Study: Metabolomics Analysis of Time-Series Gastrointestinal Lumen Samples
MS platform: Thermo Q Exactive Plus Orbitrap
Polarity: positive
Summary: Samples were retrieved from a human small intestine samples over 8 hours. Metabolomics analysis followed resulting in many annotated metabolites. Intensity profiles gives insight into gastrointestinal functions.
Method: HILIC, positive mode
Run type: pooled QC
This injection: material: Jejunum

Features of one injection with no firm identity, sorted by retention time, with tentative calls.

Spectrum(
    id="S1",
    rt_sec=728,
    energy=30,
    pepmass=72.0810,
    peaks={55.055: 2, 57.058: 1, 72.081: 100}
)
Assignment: Ion formula C4H10N+; adduct and structure open. Estimated probability 1.00.

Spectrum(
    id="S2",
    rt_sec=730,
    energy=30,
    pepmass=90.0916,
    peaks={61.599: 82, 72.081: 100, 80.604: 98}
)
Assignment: Ion formula C4H12NO+; adduct and structure open. A better scan would help confirm this. Much of the strong signal is not assigned to this ion.

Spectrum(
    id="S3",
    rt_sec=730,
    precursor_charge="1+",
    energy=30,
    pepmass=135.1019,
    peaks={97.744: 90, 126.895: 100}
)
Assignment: Ion formula C6H15O3+; adduct and structure open. A better scan would help confirm this. Much of the strong signal is not assigned to this ion.

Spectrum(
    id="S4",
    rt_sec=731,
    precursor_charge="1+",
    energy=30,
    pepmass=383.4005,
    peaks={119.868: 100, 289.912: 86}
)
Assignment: Tentative composition C24H51N2O+. A better scan would help confirm this. Much of the strong signal is not assigned to this ion.

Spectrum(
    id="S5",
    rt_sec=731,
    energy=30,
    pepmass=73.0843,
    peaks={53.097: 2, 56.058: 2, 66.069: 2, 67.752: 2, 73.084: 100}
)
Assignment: Ion formula C4H10N+; adduct and structure open. The selected precursor is its M+1 isotope peak.

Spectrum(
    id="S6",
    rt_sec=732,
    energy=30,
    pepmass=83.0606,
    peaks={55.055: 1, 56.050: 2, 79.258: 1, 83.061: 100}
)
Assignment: Likely formula C4H6N2 ([M+H]+, ion C4H7N2+).

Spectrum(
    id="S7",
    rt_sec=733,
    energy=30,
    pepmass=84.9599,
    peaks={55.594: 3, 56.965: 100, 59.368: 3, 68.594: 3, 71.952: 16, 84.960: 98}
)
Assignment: Likely inorganic or metal-containing ion. A better scan would help confirm this. Estimated probability 0.78.

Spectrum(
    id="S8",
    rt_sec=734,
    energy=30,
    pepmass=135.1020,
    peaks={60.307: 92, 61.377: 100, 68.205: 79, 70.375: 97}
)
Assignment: Ion formula C6H15O3+; adduct and structure open. A better scan would help confirm this. Much of the strong signal is not assigned to this ion.

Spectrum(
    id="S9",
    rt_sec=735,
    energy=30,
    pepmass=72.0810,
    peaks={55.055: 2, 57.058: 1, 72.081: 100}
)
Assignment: Likely formula C4H9N ([M+H]+, ion C4H10N+). Estimated probability 0.92.
Ranked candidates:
- Pyrrolidine, C1CCNC1 as [M+H]+ 0.25
- 1-amino-2-methylpropan-2-ol, CC(C)(O)CN as [M+H-H2O]+ 0.05
- other 0.70

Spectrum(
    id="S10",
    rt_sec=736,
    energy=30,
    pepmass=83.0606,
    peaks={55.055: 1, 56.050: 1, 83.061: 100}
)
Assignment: Likely formula C4H6N2 ([M+H]+, ion C4H7N2+). Estimated probability 0.93.
Ranked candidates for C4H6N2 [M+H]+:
- Fomepizole, Cc1cn[nH]c1 0.35
- 4-methylimidazole, Cc1cnc[nH]1 0.05
- N-methylpyrazole, Cn1cccn1 0.04
- 5-methyl-1H-pyrazole, Cc1ccn[nH]1 0.03
- 1-Methylimidazole, Cn1ccnc1 0.03
- other 0.50

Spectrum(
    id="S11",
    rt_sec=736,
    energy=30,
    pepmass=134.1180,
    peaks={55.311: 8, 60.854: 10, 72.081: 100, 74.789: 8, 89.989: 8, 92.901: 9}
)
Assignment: Likely formula C6H15NO2 ([M+H]+, ion C6H16NO2+). Estimated probability 0.90.

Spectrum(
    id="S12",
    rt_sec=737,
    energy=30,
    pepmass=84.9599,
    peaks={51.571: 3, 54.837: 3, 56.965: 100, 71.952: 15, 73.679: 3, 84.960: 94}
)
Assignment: Likely inorganic or metal-containing ion. A better scan would help confirm this. Estimated probability 0.78.

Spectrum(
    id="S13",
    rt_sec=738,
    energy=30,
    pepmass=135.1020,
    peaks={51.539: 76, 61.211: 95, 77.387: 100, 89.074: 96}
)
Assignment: Ion formula C6H15O3+; adduct and structure open. A better scan would help confirm this. Much of the strong signal is not assigned to this ion.

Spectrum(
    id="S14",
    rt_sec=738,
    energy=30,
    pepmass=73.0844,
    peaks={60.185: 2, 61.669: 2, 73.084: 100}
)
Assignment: Ion formula C4H10N+; adduct and structure open. The selected precursor is its M+1 isotope peak.

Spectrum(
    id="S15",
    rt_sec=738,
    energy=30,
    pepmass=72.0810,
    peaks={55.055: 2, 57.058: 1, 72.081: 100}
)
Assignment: Likely formula C4H9N ([M+H]+, ion C4H10N+). Estimated probability 0.92.
Ranked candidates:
- Pyrrolidine, C1CCNC1 as [M+H]+ 0.25
- 1-amino-2-methylpropan-2-ol, CC(C)(O)CN as [M+H-H2O]+ 0.05
- other 0.70

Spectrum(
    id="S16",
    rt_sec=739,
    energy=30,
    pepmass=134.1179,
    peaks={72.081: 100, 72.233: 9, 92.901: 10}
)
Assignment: Likely formula C6H15NO2 ([M+H]+, ion C6H16NO2+). Estimated probability 0.90.

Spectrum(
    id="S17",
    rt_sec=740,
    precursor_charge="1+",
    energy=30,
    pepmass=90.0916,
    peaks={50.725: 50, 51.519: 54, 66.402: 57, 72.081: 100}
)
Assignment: Ion formula C4H12NO+; adduct and structure open. A better scan would help confirm this. Much of the strong signal is not assigned to this ion.

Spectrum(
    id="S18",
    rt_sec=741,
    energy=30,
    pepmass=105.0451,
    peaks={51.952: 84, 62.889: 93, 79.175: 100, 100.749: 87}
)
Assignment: Tentative composition C6H5N2+. Possibly formed in the source. Much of the strong signal is not assigned to this ion.

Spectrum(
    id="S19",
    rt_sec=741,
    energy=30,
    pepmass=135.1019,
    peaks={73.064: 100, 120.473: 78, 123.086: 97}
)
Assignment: Ion formula C6H15O3+; adduct and structure open. A better scan would help confirm this. Much of the strong signal is not assigned to this ion.

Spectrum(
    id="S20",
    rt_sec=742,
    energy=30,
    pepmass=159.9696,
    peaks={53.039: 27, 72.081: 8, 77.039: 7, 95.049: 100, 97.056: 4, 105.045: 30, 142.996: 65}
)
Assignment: No annotation. The spectrum may be mixed.

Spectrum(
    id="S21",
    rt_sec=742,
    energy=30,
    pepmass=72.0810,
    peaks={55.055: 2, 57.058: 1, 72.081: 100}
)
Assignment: Likely formula C4H9N ([M+H]+, ion C4H10N+). Estimated probability 0.92.
Ranked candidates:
- Pyrrolidine, C1CCNC1 as [M+H]+ 0.25
- 1-amino-2-methylpropan-2-ol, CC(C)(O)CN as [M+H-H2O]+ 0.05
- other 0.70

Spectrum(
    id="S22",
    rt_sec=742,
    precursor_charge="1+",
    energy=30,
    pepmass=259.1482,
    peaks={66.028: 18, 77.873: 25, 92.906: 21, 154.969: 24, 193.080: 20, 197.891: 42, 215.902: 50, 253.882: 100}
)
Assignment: Likely inorganic or metal-containing ion. A better scan would help confirm this. Estimated probability 0.78.

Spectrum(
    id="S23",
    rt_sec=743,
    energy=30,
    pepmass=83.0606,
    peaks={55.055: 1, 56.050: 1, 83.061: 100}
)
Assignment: Likely formula C4H6N2 ([M+H]+, ion C4H7N2+). Estimated probability 0.93.
Ranked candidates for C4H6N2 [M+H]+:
- Fomepizole, Cc1cn[nH]c1 0.35
- 4-methylimidazole, Cc1cnc[nH]1 0.05
- N-methylpyrazole, Cn1cccn1 0.04
- 5-methyl-1H-pyrazole, Cc1ccn[nH]1 0.03
- 1-Methylimidazole, Cn1ccnc1 0.03
- other 0.50

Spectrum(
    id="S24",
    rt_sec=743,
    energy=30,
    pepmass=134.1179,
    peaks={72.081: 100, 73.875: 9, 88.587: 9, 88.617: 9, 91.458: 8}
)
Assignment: Likely formula C6H15NO2 ([M+H]+, ion C6H16NO2+). Estimated probability 0.89.

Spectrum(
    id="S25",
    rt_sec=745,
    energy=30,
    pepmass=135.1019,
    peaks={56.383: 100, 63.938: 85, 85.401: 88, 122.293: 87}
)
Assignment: Ion formula C6H15O3+; adduct and structure open. A better scan would help confirm this. Much of the strong signal is not assigned to this ion.

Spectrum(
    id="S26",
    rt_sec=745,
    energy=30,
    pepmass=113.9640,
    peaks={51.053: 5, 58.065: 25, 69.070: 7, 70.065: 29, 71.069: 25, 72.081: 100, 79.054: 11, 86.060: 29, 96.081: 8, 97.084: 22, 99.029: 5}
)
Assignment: Unassigned. The spectrum may be mixed.

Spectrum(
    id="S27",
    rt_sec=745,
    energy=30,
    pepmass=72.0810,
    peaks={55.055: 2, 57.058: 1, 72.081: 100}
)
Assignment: Likely formula C4H9N ([M+H]+, ion C4H10N+). Estimated probability 0.92.
Ranked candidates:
- Pyrrolidine, C1CCNC1 as [M+H]+ 0.25
- 1-amino-2-methylpropan-2-ol, CC(C)(O)CN as [M+H-H2O]+ 0.05
- other 0.70

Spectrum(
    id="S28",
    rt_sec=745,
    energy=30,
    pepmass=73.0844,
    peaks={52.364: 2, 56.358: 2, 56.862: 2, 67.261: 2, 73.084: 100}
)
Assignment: Ion formula C4H10N+; adduct and structure open. The selected precursor is its M+1 isotope peak.

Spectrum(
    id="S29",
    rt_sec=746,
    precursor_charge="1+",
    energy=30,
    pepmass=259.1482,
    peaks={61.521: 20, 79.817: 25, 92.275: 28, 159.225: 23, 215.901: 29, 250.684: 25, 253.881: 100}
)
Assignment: Likely inorganic or metal-containing ion. A better scan would help confirm this. Estimated probability 0.78.
